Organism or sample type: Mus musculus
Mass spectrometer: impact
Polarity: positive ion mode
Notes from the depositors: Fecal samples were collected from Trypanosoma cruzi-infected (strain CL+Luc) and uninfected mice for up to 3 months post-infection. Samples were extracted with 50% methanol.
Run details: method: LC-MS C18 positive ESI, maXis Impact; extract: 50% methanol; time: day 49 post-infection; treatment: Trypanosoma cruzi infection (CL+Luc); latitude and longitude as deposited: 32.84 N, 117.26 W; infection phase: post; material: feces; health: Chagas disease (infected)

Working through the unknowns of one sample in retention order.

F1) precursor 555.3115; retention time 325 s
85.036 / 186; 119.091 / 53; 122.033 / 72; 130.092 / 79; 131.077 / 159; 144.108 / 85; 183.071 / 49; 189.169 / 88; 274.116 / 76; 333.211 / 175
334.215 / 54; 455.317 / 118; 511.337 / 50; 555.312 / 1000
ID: No formula scored well. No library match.

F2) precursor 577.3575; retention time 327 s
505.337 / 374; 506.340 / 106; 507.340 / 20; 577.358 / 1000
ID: Ion C27H54NaO11+, likely [M+Na]+ of C27H54O11; structure open. Class: Organooxygen compounds. Another ion of the same compound would help confirm this. Confidence 0.89.

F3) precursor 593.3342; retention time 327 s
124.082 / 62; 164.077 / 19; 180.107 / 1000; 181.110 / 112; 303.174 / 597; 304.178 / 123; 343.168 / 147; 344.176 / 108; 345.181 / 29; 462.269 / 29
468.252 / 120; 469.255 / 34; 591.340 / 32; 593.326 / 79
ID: Composition C33H45N4O6+; not identified further.

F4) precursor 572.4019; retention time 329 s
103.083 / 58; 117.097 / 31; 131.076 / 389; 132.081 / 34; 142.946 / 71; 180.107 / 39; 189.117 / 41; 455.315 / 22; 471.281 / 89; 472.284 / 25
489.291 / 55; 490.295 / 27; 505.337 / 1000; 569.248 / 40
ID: Ion C27H58NO11+, likely [M+NH4]+ of C27H54O11; structure open. A better scan would help confirm this. Confidence 0.90.
Peaks: 471.281 C21H43O11+; 505.337 C26H49O9+
Structure candidates for C27H54O11 [M+NH4]+, most likely first: CC(O)COC(C)COC(C)COC(C)COC(C)COC(C)COC(C)COC(C)COC(C)C(=O)O (in silico) (19%); CC(O)COC(C)COC(C)COC(C)C(=O)OC(C)COC(C)COC(C)COC(C)COC(C)CO (6%); CC(O)COC(C)COC(C)COC(C)COC(C)COC(C)COC(C)COC(C)COCCC(=O)O (3%); something else (72%)

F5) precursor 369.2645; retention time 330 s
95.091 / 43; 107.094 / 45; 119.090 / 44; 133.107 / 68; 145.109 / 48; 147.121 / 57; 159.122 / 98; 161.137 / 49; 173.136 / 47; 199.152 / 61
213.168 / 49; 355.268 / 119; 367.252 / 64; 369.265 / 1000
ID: Ion formula probably C21H37O5+. Another ion of the same compound would help confirm this.

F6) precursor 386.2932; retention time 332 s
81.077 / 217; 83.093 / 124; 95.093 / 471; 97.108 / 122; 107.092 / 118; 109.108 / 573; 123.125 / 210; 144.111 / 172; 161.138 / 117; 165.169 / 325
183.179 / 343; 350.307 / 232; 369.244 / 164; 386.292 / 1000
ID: Ion formula probably C21H40NO5+. A better scan would help confirm this. Much of the strong signal is not assigned to this ion.

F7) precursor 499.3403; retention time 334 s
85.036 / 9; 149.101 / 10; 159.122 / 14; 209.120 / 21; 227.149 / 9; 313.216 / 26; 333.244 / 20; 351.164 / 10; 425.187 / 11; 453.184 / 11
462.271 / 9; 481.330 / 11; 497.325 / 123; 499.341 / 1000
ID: Ion formula probably C29H48NaO5+. A better scan would help confirm this.

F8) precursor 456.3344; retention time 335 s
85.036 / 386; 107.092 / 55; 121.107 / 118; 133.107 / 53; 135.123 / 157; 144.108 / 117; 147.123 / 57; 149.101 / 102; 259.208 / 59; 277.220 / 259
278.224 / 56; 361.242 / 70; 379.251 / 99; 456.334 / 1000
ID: Ion formula probably C25H46NO6+.

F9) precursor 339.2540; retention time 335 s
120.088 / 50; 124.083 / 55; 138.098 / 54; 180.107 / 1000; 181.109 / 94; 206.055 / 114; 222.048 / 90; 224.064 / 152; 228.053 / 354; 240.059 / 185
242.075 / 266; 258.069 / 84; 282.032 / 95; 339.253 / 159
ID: Ion formula probably C18H36NaO4+. Another ion of the same compound would help confirm this. Much of the strong signal is not assigned to this ion.

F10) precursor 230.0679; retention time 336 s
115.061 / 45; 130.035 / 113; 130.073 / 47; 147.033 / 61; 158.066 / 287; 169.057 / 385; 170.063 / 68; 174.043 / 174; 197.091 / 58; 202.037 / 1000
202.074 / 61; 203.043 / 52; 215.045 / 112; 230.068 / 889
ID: Neutral losses: C2H4 to 202.037. Ranked ion formulas (unconfirmed): C10H16NOS2+ (score 0.27, explains 62%). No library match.

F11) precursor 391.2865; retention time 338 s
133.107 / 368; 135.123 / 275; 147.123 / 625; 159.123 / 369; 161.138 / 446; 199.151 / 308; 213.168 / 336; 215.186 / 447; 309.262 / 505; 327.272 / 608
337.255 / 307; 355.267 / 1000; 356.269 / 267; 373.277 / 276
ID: Composition C24H39O4+; not identified further. A better scan would help confirm this. Much of the strong signal is not assigned to this ion.

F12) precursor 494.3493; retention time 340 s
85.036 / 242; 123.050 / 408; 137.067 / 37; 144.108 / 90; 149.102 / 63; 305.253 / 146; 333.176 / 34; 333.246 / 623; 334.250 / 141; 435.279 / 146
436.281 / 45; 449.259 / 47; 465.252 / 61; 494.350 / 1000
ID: Ion formula probably C28H48NO6+. A better scan would help confirm this.

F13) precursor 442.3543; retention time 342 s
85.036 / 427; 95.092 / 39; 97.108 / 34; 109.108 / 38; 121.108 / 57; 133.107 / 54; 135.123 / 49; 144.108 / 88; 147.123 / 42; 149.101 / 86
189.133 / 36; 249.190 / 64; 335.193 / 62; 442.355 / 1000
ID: Ion formula probably C25H48NO5+. A better scan would help confirm this.

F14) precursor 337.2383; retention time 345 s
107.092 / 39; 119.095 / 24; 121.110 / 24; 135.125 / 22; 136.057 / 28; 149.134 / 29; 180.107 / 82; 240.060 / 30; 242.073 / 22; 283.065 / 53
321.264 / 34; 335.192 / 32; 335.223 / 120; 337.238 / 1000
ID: Ion formula probably C20H33O4+. A better scan would help confirm this.

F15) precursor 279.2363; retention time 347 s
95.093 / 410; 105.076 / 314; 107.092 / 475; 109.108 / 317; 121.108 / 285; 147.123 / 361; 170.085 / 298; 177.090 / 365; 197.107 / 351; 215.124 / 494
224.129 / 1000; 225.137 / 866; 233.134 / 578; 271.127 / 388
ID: No formula scored well. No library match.

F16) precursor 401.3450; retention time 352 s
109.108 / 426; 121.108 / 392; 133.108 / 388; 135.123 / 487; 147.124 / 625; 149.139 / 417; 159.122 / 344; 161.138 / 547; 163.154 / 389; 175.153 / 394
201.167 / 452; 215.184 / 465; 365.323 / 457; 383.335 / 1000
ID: Composition C27H45O2+; not identified further. Much of the strong signal is not assigned to this ion.

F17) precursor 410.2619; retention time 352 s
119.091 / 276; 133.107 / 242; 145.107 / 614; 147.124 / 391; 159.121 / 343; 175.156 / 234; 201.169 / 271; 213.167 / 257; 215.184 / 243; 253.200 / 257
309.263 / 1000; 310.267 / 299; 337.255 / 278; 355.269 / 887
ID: Small ions: 147.124 C5H15N4O+. No formula scored well. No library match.

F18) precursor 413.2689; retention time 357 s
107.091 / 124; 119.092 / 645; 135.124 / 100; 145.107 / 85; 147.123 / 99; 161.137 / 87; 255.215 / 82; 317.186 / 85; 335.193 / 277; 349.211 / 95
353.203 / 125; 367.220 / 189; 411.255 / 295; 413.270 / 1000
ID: Ion C24H38NaO4+, likely [M+Na]+ of C24H38O4; structure open. Much of the strong signal is not assigned to this ion.

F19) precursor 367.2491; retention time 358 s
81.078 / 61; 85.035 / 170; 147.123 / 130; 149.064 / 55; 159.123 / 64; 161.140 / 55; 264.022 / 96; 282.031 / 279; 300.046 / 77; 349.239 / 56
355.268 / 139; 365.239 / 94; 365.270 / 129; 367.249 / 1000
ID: Ion formula probably C21H35O5+. A better scan would help confirm this.

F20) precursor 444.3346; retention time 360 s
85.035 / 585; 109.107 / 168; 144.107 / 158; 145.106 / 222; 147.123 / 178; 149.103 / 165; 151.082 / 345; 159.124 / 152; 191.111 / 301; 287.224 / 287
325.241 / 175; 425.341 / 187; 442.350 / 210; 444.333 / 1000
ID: Ion formula probably C24H46NO6+. Much of the strong signal is not assigned to this ion.

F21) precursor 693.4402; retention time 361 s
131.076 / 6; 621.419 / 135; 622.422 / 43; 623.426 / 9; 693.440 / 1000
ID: Ion C33H66NaO13+, likely [M+Na]+ of C33H66O13; structure open. Another ion of the same compound would help confirm this. Confidence 0.85.

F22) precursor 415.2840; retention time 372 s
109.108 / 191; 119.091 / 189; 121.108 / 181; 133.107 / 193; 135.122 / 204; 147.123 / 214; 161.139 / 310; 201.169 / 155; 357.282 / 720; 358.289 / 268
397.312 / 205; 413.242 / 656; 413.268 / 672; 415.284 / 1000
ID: Ion formula probably C24H40NaO4+. A better scan would help confirm this. Much of the strong signal is not assigned to this ion.

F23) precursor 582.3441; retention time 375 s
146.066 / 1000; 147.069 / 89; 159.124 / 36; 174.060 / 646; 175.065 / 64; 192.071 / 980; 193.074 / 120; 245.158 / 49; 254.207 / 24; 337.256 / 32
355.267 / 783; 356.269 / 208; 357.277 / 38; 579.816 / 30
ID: Composition C34H48NO7+; not identified further. A better scan would help confirm this.

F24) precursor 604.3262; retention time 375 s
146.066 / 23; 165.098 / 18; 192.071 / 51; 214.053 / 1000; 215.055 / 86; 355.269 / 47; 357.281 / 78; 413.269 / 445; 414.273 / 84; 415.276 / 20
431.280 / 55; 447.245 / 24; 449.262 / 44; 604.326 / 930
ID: Ion formula probably C34H47NNaO7+. Confidence 0.64.
Peaks: 214.053 C12H8NO3+; 604.326 C34H47NNaO7+ (precursor)
Structure candidates for C34H47NO7 [M+Na]+, most likely first: CC(CCC(=O)O)C1CCC2C3C(O)CC4CC(OC(=O)CC5C(=O)Nc6ccccc65)CCC4(C)C3CC(O)C12C (in silico) (23%); something else (77%)

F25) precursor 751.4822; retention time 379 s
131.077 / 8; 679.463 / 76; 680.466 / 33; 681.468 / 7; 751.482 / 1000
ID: Ion formula probably C36H72NaO14+. Another ion of the same compound would help confirm this. Confidence 0.77.

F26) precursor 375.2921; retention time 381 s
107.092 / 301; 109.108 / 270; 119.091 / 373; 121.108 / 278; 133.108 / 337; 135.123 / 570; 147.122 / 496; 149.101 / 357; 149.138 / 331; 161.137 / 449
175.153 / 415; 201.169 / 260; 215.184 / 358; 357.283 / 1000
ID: Composition C24H39O3+; not identified further. Much of the strong signal is not assigned to this ion.

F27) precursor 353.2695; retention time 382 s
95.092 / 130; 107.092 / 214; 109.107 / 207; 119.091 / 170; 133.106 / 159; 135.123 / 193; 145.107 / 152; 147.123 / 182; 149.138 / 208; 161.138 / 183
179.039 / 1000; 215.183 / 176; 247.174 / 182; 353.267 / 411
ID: Ion formula probably C21H37O4+. A better scan would help confirm this. Much of the strong signal is not assigned to this ion.

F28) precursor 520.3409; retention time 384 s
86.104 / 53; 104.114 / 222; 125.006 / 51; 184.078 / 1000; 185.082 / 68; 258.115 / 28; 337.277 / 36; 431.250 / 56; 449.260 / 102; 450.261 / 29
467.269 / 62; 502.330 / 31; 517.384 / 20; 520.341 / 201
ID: Ion C26H51NO7P+, likely [M+H]+ of C26H50NO7P; structure open. Confidence 0.89.
Peaks: 184.078 C12H10NO+; 520.341 C26H51NO7P+ (precursor)

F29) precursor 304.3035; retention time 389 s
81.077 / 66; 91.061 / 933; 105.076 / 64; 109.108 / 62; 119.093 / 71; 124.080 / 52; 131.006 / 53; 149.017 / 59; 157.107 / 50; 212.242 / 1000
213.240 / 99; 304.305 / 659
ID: Ion formula probably C21H38N+. A better scan would help confirm this. Much of the strong signal is not assigned to this ion.
